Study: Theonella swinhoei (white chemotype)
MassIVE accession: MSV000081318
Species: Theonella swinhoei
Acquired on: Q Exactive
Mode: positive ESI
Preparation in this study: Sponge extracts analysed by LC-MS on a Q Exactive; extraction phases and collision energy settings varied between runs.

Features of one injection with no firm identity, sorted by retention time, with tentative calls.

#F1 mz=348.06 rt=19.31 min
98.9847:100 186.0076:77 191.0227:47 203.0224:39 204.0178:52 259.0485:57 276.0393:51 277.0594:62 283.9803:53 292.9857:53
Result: No confident formula. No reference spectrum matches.

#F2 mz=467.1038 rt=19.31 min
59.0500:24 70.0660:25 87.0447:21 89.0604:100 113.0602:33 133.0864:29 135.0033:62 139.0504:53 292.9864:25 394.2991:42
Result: Fragments with one fitting formula: 139.0504 C6H7N2O2+, 133.0864 C6H13O3+, 113.0602 C6H9O2+, 89.0604 C4H9O2+, 87.0447 C4H7O2+, 70.0660 C4H8N+. No confident formula. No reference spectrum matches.

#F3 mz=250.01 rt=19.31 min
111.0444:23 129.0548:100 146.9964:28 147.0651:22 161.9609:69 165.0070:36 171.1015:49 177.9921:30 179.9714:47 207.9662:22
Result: Fragments with one fitting formula: 129.0548 C6H9O3+, 111.0444 C6H7O2+. No confident formula. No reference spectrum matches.

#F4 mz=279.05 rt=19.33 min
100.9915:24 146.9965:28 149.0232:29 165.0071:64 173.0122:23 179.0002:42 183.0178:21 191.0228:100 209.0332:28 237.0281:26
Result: Reads as calcium adduct ion (CaC7H15N2O7+).

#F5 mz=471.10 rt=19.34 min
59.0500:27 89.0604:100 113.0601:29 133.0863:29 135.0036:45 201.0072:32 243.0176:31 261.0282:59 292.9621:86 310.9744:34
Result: Fragments with one fitting formula: 133.0863 C6H13O3+, 113.0601 C6H9O2+, 89.0604 C4H9O2+. No confident formula. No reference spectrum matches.

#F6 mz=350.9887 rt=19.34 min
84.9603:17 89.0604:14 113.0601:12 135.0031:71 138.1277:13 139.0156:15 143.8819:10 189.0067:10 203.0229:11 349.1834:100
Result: Fragments with one fitting formula: 138.1277 C9H16N+, 113.0601 C6H9O2+, 89.0604 C4H9O2+. No confident formula. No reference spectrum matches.

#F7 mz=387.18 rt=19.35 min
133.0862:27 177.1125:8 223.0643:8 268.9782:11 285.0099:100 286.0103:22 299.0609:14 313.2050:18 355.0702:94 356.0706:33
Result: Likely siloxane background ion.

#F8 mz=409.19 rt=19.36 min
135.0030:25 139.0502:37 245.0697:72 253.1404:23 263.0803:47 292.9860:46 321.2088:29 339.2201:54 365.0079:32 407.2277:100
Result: Fragments with one fitting formula: 139.0502 C6H7N2O2+. No confident formula. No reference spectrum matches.
